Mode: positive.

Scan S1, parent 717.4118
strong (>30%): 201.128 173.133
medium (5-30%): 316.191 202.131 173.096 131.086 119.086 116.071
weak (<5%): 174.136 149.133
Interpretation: Fragments with one fitting formula: 173.133 C13H17+, 131.086 C10H11+, 119.086 C9H11+, 116.071 C5H10NO2+. RT 49.0 min.

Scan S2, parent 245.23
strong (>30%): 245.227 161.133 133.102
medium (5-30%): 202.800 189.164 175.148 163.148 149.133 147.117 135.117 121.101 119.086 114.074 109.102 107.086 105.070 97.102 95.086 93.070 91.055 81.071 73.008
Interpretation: No confident match or formula. RT 48.5 min.

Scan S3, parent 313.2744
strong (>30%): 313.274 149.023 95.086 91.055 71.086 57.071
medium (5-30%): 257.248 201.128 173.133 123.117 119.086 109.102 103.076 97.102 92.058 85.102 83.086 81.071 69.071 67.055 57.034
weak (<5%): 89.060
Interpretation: Fragments with one fitting formula: 123.117 C9H15+, 109.102 C8H13+, 103.076 C5H11O2+, 97.102 C7H13+, 95.086 C7H11+, 91.055 C7H7+, 85.102 C6H13+, 83.086 C6H11+, 81.071 C6H9+, 71.086 C5H11+, 69.071 C5H9+, 67.055 C5H7+, 57.071 C4H9+, 57.034 C3H5O+. RT 48.8 min.

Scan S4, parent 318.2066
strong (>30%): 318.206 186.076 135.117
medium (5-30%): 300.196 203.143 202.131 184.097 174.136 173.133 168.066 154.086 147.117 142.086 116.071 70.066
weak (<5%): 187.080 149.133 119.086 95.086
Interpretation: Fragments with one fitting formula: 173.133 C13H17+, 147.117 C11H15+, 116.071 C5H10NO2+, 70.066 C4H8N+. RT 48.9 min.

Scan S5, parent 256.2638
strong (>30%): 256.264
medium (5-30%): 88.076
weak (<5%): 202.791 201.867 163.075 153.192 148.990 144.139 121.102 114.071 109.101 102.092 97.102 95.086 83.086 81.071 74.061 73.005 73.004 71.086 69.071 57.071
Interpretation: Fragments with one fitting formula: 144.139 C8H18NO+, 102.092 C5H12NO+, 97.102 C7H13+, 88.076 C4H10NO+, 83.086 C6H11+, 74.061 C3H8NO+, 71.086 C5H11+, 69.071 C5H9+, 57.071 C4H9+. RT 48.5 min.

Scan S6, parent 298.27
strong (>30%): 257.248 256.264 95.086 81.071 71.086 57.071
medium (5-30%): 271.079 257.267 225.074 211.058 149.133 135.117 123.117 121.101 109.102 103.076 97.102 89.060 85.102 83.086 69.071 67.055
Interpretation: Fragments with one fitting formula: 97.102 C7H13+, 95.086 C7H11+, 89.060 C4H9O2+, 85.102 C6H13+, 83.086 C6H11+, 81.071 C6H9+, 71.086 C5H11+, 69.071 C5H9+, 67.055 C5H7+, 57.071 C4H9+. RT 48.5 min.

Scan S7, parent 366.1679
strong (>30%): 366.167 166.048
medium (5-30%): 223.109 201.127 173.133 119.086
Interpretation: Fragments with one fitting formula: 173.133 C13H17+, 119.086 C9H11+. RT 48.8 min.

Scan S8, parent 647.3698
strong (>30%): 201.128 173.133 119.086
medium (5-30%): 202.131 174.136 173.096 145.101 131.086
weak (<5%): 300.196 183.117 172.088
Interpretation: Fragments with one fitting formula: 173.133 C13H17+, 145.101 C11H13+, 131.086 C10H11+, 119.086 C9H11+. RT 49.0 min.

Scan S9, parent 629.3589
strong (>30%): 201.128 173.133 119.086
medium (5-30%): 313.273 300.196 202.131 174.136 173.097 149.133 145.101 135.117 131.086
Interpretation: Fragments with one fitting formula: 173.133 C13H17+, 145.101 C11H13+, 131.086 C10H11+, 119.086 C9H11+. RT 48.9 min.

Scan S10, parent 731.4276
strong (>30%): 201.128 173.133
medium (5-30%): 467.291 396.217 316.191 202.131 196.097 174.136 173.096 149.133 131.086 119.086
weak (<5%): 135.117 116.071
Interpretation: Fragments with one fitting formula: 173.133 C13H17+, 131.086 C10H11+, 119.086 C9H11+. RT 49.1 min.

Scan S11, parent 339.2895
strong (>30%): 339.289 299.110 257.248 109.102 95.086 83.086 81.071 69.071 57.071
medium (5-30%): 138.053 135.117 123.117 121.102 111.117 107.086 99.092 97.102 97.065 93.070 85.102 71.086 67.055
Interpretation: Fragments with one fitting formula: 123.117 C9H15+, 121.102 C9H13+, 111.117 C8H15+, 109.102 C8H13+, 107.086 C8H11+, 99.092 C5H11N2+, 97.102 C7H13+, 97.065 C6H9O+, 95.086 C7H11+, 93.070 C7H9+, 85.102 C6H13+, 83.086 C6H11+, 81.071 C6H9+, 71.086 C5H11+, 69.071 C5H9+, 67.055 C5H7+, 57.071 C4H9+. RT 48.7 min.

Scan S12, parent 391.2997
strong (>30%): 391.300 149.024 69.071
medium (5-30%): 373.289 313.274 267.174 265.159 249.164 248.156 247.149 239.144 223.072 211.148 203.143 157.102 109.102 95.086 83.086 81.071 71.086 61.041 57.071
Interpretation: Fragments with one fitting formula: 157.102 C12H13+, 109.102 C8H13+, 95.086 C7H11+, 83.086 C6H11+, 81.071 C6H9+, 71.086 C5H11+, 69.071 C5H9+, 57.071 C4H9+. RT 48.8 min.

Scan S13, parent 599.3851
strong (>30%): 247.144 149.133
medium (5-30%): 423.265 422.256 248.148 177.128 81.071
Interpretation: Fragments with one fitting formula: 81.071 C6H9+. RT 48.7 min.

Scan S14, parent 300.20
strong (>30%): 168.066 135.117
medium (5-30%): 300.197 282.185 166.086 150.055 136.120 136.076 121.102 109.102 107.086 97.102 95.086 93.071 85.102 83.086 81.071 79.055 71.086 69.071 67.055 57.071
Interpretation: Fragments with one fitting formula: 121.102 C9H13+, 109.102 C8H13+, 107.086 C8H11+, 97.102 C7H13+, 95.086 C7H11+, 93.071 C7H9+, 85.102 C6H13+, 83.086 C6H11+, 81.071 C6H9+, 79.055 C6H7+, 71.086 C5H11+, 69.071 C5H9+, 67.055 C5H7+, 57.071 C4H9+. RT 48.6 min.

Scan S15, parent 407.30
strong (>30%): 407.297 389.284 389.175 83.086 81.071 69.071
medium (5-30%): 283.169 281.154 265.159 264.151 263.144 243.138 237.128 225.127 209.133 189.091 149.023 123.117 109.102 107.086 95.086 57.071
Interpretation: Fragments with one fitting formula: 123.117 C9H15+, 109.102 C8H13+, 107.086 C8H11+, 95.086 C7H11+, 83.086 C6H11+, 81.071 C6H9+, 69.071 C5H9+, 57.071 C4H9+. RT 48.5 min.

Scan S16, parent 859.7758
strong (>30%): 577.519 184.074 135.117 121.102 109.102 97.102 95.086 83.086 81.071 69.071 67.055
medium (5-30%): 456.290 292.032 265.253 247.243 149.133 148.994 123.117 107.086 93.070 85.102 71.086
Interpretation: Fragments with one fitting formula: 123.117 C9H15+, 121.102 C9H13+, 109.102 C8H13+, 107.086 C8H11+, 97.102 C7H13+, 95.086 C7H11+, 93.070 C7H9+, 85.102 C6H13+, 83.086 C6H11+, 81.071 C6H9+, 71.086 C5H11+, 69.071 C5H9+, 67.055 C5H7+. RT 49.0 min.

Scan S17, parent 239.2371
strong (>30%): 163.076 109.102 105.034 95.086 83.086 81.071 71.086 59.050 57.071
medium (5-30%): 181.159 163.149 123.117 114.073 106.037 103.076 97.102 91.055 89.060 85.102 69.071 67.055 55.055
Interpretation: Fragments with one fitting formula: 123.117 C9H15+, 109.102 C8H13+, 97.102 C7H13+, 95.086 C7H11+, 85.102 C6H13+, 83.086 C6H11+, 81.071 C6H9+, 71.086 C5H11+, 69.071 C5H9+, 67.055 C5H7+, 59.050 C3H7O+, 57.071 C4H9+, 55.055 C4H7+. RT 48.6 min.

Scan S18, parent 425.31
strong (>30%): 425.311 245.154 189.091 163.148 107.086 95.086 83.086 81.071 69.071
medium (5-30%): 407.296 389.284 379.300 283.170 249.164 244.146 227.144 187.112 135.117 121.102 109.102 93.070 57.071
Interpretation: Fragments with one fitting formula: 163.148 C12H19+, 121.102 C9H13+, 109.102 C8H13+, 107.086 C8H11+, 95.086 C7H11+, 93.070 C7H9+, 83.086 C6H11+, 81.071 C6H9+, 69.071 C5H9+, 57.071 C4H9+. RT 48.8 min.

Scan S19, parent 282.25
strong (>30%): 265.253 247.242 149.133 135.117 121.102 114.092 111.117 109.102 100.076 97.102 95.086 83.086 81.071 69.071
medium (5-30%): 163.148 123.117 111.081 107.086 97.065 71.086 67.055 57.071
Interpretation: Fragments with one fitting formula: 81.071 C6H9+, 71.086 C5H11+, 69.071 C5H9+, 67.055 C5H7+, 57.071 C4H9+. RT 48.5 min.

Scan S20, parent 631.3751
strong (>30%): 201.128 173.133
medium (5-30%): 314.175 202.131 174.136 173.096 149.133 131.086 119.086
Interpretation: Fragments with one fitting formula: 173.133 C13H17+, 131.086 C10H11+, 119.086 C9H11+. RT 49.2 min.

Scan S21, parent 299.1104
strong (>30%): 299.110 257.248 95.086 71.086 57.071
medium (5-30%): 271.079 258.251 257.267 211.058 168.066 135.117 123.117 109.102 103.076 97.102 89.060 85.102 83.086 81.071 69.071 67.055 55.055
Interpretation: Fragments with one fitting formula: 109.102 C8H13+, 103.076 C5H11O2+, 97.102 C7H13+, 95.086 C7H11+, 89.060 C4H9O2+, 85.102 C6H13+, 83.086 C6H11+, 81.071 C6H9+, 71.086 C5H11+, 69.071 C5H9+, 67.055 C5H7+, 57.071 C4H9+, 55.055 C4H7+. RT 48.9 min.

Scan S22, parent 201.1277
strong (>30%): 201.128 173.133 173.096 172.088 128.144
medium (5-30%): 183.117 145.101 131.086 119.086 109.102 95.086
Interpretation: Fragments with one fitting formula: 173.133 C13H17+, 145.101 C11H13+, 131.086 C10H11+, 128.144 C8H18N+, 119.086 C9H11+, 109.102 C8H13+, 95.086 C7H11+. RT 48.9 min.

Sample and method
Species: Aspergillus aculeatus
Acquired on: Q Exactive
Dataset: FAC-MS A terreus
Accession: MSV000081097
